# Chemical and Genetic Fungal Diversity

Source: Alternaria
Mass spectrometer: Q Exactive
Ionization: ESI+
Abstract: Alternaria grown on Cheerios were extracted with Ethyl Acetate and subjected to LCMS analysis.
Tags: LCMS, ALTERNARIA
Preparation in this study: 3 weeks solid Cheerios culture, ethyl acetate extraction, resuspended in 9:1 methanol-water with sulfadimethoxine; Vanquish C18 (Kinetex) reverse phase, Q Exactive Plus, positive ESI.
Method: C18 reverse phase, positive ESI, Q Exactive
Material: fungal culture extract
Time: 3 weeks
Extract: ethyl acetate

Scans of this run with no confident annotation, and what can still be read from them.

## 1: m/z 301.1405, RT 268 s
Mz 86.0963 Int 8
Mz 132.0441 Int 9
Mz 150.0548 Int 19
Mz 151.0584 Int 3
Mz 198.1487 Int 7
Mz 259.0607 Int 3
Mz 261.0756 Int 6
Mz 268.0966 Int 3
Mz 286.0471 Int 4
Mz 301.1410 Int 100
Fragments with one fitting formula: 86.0963 C5H12N+. Often a marker: 86.0963 (leucine or isoleucine immonium); isomers are possible. No confident formula. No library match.

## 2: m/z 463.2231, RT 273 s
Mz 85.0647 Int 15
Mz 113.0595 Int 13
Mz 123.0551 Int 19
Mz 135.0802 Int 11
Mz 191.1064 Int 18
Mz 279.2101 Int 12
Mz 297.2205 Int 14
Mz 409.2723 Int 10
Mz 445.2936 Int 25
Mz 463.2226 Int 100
C27H31N2O5+; most likely C27H31N2O5 as [M]+. No structure assigned.
Ranked candidates for C27H31N2O5 [M]+: CC(C)(c1ccc(OCC(O)C[n+]2cccc(C(N)=O)c2)cc1)c1ccc(OCC2CO2)cc1 (in silico) (11%) | not listed (89%)
Peak assignments: 463.2226 precursor | 279.2101 C21H27+ (C6H4N2O5 lost) | 191.1064 C12H15O2+ | 135.0802 C9H11O+ | 123.0551 C6H7N2O+ | 113.0595 C6H9O2+ | 85.0647 C5H9O+

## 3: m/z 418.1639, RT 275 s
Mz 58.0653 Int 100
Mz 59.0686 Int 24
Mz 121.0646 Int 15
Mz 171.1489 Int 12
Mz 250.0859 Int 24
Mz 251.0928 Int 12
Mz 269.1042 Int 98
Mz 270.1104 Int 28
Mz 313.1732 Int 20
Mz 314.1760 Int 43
Fragments with one fitting formula: 171.1489 C9H19N2O+, 121.0646 C8H9O+, 58.0653 C3H8N+. No confident formula. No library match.

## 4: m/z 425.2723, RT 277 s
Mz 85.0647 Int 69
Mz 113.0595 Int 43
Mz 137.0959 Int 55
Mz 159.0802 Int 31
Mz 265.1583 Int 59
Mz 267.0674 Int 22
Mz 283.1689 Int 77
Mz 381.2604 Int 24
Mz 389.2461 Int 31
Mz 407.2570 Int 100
Fragments with one fitting formula: 137.0959 C9H13O+, 113.0595 C6H9O2+, 85.0647 C5H9O+. No confident formula. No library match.

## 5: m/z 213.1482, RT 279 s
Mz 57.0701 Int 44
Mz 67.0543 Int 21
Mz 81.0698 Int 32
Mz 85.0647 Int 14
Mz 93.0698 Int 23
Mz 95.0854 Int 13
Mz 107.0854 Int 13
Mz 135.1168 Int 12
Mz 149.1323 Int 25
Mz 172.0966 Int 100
Ion formula C12H21O3+; adduct and structure open.
Peak assignments: 149.1323 C11H17+ (CH2O2 + H2O lost) | 135.1168 C10H15+ (C2H6O3 lost) | 107.0854 C8H11+ (C4H10O3 lost) | 95.0854 C7H11+ (C5H10O3 lost) | 93.0698 C7H9+ (C5H12O3 lost) | 85.0647 C5H9O+ (C7H12O2 lost) | 81.0698 C6H9+ (C6H12O3 lost) | 67.0543 C5H7+ (C7H14O3 lost) | 57.0701 C4H9+ (C8H12O3 lost)

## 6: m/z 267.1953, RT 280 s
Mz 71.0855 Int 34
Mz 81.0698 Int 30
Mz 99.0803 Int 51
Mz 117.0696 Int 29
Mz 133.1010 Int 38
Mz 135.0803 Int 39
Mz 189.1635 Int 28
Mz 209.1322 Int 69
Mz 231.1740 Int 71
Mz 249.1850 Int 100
C16H27O3+; most likely C16H26O3 as [M+H]+. No structure assigned.
Peak assignments: 249.1850 C16H25O2+ (H2O lost) | 231.1740 C16H23O+ (2 H2O lost) | 189.1635 C14H21+ (C2H6O3 lost) | 135.0803 C9H11O+ (C7H16O2 lost) | 133.1010 C10H13+ (C6H14O3 lost) | 117.0696 C9H9+ (C7H18O3 lost) | 99.0803 C6H11O+ (C10H16O2 lost) | 81.0698 C6H9+ (C10H18O3 lost) | 71.0855 C5H11+ (C11H16O3 lost)

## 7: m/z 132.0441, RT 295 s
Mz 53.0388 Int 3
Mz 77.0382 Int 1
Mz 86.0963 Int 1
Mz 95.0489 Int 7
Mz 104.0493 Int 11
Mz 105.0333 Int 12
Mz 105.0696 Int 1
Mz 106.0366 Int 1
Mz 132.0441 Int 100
[M+H]+ of C8H5NO; best candidate, uncertain: Benzoyl cyanide, N#CC(=O)c1ccccc1.
Ranked candidates for C8H5NO [M+H]+: Benzoyl cyanide, N#CC(=O)c1ccccc1 (62%) | N=c1c(=O)c2ccccc12 (in silico) (4%) | not listed (34%)
Peak assignments: 132.0441 precursor | 105.0333 C7H5O+ (HCN lost) | 104.0493 C7H6N+ (CO lost) | 77.0382 C6H5+ (C2HNO lost)

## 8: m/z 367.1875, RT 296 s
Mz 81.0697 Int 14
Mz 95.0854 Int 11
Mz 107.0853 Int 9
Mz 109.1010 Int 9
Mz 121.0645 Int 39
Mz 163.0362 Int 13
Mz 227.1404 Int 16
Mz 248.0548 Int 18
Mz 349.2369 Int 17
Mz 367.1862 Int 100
C21H28NaO4+; most likely C21H28O4 as [M+Na]+. No structure assigned. This scan alone may not settle the call.
Ranked candidates for C21H28O4 [M+Na]+: CC1CC(=O)C2=C(O1)OC1(C)CCC3C(C)(C)C=CC(=O)C3(C)C1C2 (5%) | CC1CC2=C(CC3C(C)(CCC4C(C)(C)C=CC(=O)C43C)O2)C(=O)O1 (3%) | CC(C=O)=CCCC(C)C1=CCC2(C)OC3=C(CC12)C(=O)CCC3O (3%) | not listed (89%)
Peak assignments: 367.1862 precursor | 227.1404 C14H20NaO+ (C7H8O3 lost) | 163.0362 C7H8NaO3+ | 121.0645 C8H9O+ | 109.1010 C8H13+ | 107.0853 C8H11+ | 95.0854 C7H11+ | 81.0697 C6H9+

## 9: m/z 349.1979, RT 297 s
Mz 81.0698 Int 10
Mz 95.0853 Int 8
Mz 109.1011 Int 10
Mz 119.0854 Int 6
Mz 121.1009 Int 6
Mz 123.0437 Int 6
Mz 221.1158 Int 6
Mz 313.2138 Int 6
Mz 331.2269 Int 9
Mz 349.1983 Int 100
Tentative composition C18H30NaO5+. This scan alone may not settle the call.
Peak assignments: 349.1983 precursor | 221.1158 C13H17O3+ (C5H13NaO2 lost) | 123.0437 C7H7O2+ | 119.0854 C9H11+ | 109.1011 C8H13+ | 95.0853 C7H11+ | 81.0698 C6H9+

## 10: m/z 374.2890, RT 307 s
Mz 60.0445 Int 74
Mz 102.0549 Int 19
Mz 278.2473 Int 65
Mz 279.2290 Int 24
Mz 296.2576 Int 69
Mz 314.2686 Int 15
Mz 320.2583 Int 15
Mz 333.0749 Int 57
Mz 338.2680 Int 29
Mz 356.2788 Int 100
A weak lead: Cer 20:1;O4, C20H39NO5, [M+H]+.
Peak assignments: 356.2788 C20H38NO4+ (H2O lost) | 338.2680 C20H36NO3+ (2 H2O lost) | 320.2583 C20H34NO2+ (3 H2O lost) | 314.2686 C18H36NO3+ (C2H4O2 lost) | 296.2576 C18H34NO2+ (C2H6O3 lost) | 278.2473 C18H32NO+ (C2H8O4 lost) | 102.0549 C4H8NO2+ | 60.0445 C2H6NO+

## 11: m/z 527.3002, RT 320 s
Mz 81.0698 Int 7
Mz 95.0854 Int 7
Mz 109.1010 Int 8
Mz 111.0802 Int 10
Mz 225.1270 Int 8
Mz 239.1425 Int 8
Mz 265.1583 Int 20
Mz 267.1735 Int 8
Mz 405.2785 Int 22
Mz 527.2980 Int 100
Candidate ion formulas, none certain: C32H39N4O3+, score 0.51. The first would be C32H38N4O3 as [M+H]+. Under C32H39N4O3+: main product ions: 405.2785 C28H37O2+, 267.1735 C19H23O+, 265.1583 C19H21O+, 239.1425 C17H19O+, 225.1270 C16H17O+, 111.0802 C7H11O+, 109.1010 C8H13+, 95.0854 C7H11+, 81.0698 C6H9+. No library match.

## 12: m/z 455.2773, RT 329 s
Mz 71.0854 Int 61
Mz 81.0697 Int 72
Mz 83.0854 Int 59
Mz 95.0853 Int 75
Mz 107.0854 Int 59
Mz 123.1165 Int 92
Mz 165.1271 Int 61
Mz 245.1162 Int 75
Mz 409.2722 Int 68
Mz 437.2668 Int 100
Precursor loses H2O to 437.2668, CH2O2 to 409.2722. Candidate ion formulas, none certain: C28H39O5+, score 0.83; C22H40N4O4P+, score 0.09. Under C28H39O5+: fragments: 437.2668 C28H37O4+, 409.2722 C27H37O3+, 245.1162 C15H17O3+, 165.1271 C11H17O+, 123.1165 C9H15+, 107.0854 C8H11+, 95.0853 C7H11+, 83.0854 C6H11+, 81.0697 C6H9+, 71.0854 C5H11+. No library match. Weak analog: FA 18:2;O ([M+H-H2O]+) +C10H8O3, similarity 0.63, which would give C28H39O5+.

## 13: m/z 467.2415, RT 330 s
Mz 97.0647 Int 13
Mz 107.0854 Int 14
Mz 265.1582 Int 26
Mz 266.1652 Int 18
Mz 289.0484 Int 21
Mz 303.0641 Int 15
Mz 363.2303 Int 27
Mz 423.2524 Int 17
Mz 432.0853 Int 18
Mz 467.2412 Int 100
Tentative composition C28H35O6+.
Peak assignments: 467.2412 precursor | 423.2524 C27H35O4+ (CO2 lost) | 363.2303 C25H31O2+ (C3H4O4 lost) | 266.1652 C19H22O+• | 265.1582 C19H21O+ | 107.0854 C8H11+ | 97.0647 C6H9O+

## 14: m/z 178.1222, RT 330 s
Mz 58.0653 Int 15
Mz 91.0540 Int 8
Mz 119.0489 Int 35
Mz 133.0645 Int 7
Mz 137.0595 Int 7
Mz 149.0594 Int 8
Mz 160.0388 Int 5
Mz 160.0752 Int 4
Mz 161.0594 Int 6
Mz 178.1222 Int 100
C11H16NO+; most likely C11H15NO as [M+H]+. No structure assigned.
Peak assignments: 178.1222 precursor | 133.0645 C9H9O+ (C2H7N lost) | 119.0489 C8H7O+ (C3H9N lost) | 91.0540 C7H7+ (C4H9NO lost) | 58.0653 C3H8N+ (C8H8O lost)

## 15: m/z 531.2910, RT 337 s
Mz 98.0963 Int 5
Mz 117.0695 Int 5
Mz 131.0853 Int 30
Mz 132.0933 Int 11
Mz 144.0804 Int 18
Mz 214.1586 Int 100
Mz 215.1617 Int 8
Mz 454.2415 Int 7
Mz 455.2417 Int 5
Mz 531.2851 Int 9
Fragments with one fitting formula: 144.0804 C10H10N+, 131.0853 C10H11+, 117.0695 C9H9+. Candidate ion formulas, none certain: C25H43N2O10+, score 0.47. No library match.

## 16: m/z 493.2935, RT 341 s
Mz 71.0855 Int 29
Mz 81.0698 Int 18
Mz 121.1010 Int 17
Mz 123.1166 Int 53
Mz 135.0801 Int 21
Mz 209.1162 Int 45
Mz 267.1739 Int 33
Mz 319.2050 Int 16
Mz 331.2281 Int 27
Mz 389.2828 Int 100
Candidate ion formulas, none certain: C31H41O5+, score 0.67. Under C31H41O5+: main product ions: 389.2828 C28H37O+, 319.2050 C23H27O+, 267.1739 C19H23O+, 209.1162 C12H17O3+, 135.0801 C9H11O+, 123.1166 C9H15+, 81.0698 C6H9+, 71.0855 C5H11+. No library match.

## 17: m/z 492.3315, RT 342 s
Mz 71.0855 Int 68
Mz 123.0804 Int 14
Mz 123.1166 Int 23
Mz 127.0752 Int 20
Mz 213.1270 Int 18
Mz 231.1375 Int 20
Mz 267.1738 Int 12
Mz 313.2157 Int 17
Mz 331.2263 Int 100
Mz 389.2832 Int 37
Ion formula C28H46NO6+; adduct and structure open. This scan alone may not settle the call.
Peak assignments: 331.2263 C21H31O3+ (C7H15NO3 lost) | 313.2157 C21H29O2+ (C7H17NO4 lost) | 267.1738 C19H23O+ | 231.1375 C15H19O2+ | 213.1270 C15H17O+ | 127.0752 C7H11O2+ | 123.1166 C9H15+ | 123.0804 C8H11O+ | 71.0855 C5H11+

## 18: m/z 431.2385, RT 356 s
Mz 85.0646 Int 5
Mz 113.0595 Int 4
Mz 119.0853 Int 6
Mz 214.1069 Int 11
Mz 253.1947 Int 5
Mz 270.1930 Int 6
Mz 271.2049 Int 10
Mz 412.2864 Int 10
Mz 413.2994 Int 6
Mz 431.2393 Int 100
Fragments with one fitting formula: 119.0853 C9H11+, 113.0595 C6H9O2+, 85.0646 C5H9O+. No confident formula. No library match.

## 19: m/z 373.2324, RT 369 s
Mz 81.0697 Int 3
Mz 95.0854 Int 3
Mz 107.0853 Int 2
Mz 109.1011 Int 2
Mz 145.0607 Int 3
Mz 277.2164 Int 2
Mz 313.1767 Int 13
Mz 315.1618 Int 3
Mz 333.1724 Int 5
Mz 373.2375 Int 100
Fragments with one fitting formula: 145.0607 C5H9N2O3+, 109.1011 C8H13+, 107.0853 C8H11+, 95.0854 C7H11+, 81.0697 C6H9+. No confident formula. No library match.

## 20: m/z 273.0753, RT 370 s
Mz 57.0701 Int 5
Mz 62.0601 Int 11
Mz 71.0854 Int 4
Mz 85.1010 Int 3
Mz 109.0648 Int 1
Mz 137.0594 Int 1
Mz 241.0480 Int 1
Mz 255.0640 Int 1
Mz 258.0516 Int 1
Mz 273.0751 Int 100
C15H13O5+; most likely C15H12O5 as [M+H]+. No structure assigned.

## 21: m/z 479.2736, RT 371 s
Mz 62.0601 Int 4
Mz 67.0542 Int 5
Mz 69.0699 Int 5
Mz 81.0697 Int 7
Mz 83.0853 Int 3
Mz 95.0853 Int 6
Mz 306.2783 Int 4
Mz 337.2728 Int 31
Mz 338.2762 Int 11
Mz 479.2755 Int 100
Tentative composition C28H40NaO5+. Another ion of the same compound would help confirm this.
Peak assignments: 479.2755 precursor | 337.2728 C21H37O3+ (C7H3NaO2 lost) | 95.0853 C7H11+ | 83.0853 C6H11+ | 81.0697 C6H9+ | 69.0699 C5H9+ | 67.0542 C5H7+

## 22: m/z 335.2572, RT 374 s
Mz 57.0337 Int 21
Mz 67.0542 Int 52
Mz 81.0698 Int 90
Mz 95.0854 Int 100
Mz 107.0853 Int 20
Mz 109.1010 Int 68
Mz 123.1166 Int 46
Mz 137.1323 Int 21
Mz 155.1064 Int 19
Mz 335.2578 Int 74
A weak lead: MG 18:3, C21H36O4, [M+H-H2O]+.
Peak assignments: 335.2578 precursor | 155.1064 C9H15O2+ (C12H20O lost) | 137.1323 C10H17+ (C11H18O3 lost) | 123.1166 C9H15+ | 109.1010 C8H13+ | 107.0853 C8H11+ | 95.0854 C7H11+ | 81.0698 C6H9+ | 67.0542 C5H7+ | 57.0337 C3H5O+

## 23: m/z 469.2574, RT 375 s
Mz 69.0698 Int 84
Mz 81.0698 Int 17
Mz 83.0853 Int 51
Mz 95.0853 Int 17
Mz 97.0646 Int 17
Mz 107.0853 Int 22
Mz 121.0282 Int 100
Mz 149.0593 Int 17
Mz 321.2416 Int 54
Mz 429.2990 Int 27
Tentative composition C28H37O6+.
Ranked candidates for C28H36O6 [M+H]+: CC(=O)OC1CC2C(C)(C)C(=O)CCC2(C)C2CCC3(C)C(=CC(=O)OC3c3ccoc3)C12C (31%) | not listed (69%)
Peak assignments: 321.2416 C20H33O3+ (C8H4O3 lost) | 149.0593 C9H9O2+ | 121.0282 C7H5O2+ | 107.0853 C8H11+ | 97.0646 C6H9O+ | 95.0853 C7H11+ | 83.0853 C6H11+ | 81.0698 C6H9+ | 69.0698 C5H9+

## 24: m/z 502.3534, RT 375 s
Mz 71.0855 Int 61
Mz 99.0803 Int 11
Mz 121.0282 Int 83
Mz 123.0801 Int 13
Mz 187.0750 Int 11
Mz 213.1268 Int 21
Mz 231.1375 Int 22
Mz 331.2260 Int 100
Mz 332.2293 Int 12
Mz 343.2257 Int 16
Fragments with one fitting formula: 123.0801 C8H11O+, 99.0803 C6H11O+, 71.0855 C5H11+. No confident formula. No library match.

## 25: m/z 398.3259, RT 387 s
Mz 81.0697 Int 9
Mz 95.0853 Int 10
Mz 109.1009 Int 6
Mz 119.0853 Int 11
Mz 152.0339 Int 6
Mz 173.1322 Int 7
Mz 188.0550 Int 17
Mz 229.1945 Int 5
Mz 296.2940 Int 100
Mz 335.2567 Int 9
Candidate ion formulas, none certain: C23H44NO4+, score 0.77. The first would be C23H43NO4 as [M+H]+. Under C23H44NO4+: main product ions: 335.2567 C21H35O3+, 296.2940 C19H38NO+, 173.1322 C13H17+, 119.0853 C9H11+, 109.1009 C8H13+, 95.0853 C7H11+, 81.0697 C6H9+. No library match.

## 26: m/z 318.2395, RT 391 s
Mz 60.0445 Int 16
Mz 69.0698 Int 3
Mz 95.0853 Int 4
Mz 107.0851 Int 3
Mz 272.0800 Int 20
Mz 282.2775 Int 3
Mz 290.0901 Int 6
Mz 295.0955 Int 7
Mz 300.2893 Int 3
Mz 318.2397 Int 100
Tentative composition C18H33NNaO2+. Another ion of the same compound would help confirm this.

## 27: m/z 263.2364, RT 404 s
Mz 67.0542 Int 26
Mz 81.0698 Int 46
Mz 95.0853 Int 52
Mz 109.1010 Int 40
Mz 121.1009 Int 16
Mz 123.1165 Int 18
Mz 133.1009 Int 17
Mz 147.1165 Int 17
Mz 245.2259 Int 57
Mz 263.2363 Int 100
Ion formula C18H31O+; adduct and structure open. Class: Fatty Acyls.
Peak assignments: 263.2363 precursor | 245.2259 C18H29+ (H2O lost) | 147.1165 C11H15+ (C7H16O lost) | 133.1009 C10H13+ (C8H18O lost) | 123.1165 C9H15+ (C9H16O lost) | 109.1010 C8H13+ (C10H18O lost) | 95.0853 C7H11+ (C11H20O lost) | 81.0698 C6H9+ (C12H22O lost) | 67.0542 C5H7+ (C13H24O lost)

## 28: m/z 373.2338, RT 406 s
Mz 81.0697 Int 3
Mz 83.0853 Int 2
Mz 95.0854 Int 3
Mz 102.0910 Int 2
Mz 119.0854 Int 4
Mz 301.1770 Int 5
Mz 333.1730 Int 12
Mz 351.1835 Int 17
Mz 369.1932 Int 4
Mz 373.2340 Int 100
Tentative composition C21H34NaO4+. Another ion of the same compound would help confirm this.

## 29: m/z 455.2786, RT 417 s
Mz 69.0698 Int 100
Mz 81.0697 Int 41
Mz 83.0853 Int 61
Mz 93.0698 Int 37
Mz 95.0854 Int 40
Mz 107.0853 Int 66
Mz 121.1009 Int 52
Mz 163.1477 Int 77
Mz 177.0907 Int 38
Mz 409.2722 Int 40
Precursor loses CH2O2 to 409.2722. Candidate ion formulas, none certain: C28H39O5+, score 0.89. Under C28H39O5+: peaks explained: 409.2722 C27H37O3+, 177.0907 C11H13O2+, 163.1477 C12H19+, 107.0853 C8H11+, 95.0854 C7H11+, 93.0698 C7H9+, 83.0853 C6H11+, 81.0697 C6H9+, 69.0698 C5H9+. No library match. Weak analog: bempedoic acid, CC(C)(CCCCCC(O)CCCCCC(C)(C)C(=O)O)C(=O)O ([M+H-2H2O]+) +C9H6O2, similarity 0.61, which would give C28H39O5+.

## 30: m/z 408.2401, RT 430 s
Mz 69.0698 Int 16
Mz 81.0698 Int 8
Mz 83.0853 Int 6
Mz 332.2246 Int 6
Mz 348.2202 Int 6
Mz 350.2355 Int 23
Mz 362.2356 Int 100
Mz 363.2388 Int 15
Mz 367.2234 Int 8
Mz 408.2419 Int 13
Precursor loses CH2O2 to 362.2356. Fragments with one fitting formula: 83.0853 C6H11+, 81.0698 C6H9+, 69.0698 C5H9+. Candidate ion formulas, none certain: C19H38NO6S+, score 0.43; C22H35ClN3O2+, score 0.27. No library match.

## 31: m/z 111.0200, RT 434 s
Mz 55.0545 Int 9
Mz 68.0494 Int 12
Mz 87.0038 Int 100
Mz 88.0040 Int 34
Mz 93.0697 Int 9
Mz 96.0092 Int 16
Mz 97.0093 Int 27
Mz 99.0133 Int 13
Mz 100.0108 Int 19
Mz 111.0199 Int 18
No confident formula. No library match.

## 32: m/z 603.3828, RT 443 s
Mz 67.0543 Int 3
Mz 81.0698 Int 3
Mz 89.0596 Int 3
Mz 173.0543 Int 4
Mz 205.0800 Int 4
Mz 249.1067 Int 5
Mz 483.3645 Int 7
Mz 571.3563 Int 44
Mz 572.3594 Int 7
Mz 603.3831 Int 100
Precursor loses CH4O to 571.3563. Fragments with one fitting formula: 89.0596 C4H9O2+, 81.0698 C6H9+, 67.0543 C5H7+. No confident formula. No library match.

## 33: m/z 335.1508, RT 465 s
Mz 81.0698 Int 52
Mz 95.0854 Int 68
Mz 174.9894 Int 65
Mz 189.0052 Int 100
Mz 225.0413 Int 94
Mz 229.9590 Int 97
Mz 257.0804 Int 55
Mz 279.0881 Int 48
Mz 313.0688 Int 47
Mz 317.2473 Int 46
Precursor loses C4H8 to 279.0881. Fragments with one fitting formula: 95.0854 C7H11+, 81.0698 C6H9+. No confident formula. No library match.

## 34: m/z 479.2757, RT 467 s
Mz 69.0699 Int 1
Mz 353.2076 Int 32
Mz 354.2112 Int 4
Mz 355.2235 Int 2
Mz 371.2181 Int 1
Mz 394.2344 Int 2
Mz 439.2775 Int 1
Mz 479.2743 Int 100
C28H40NaO5+; most likely C28H40O5 as [M+Na]+. No structure assigned.
Peak assignments: 479.2743 precursor | 371.2181 C21H32NaO4+ (C7H8O lost) | 355.2235 C21H32NaO3+ (C7H8O2 lost) | 353.2076 C21H30NaO3+ (C7H10O2 lost)
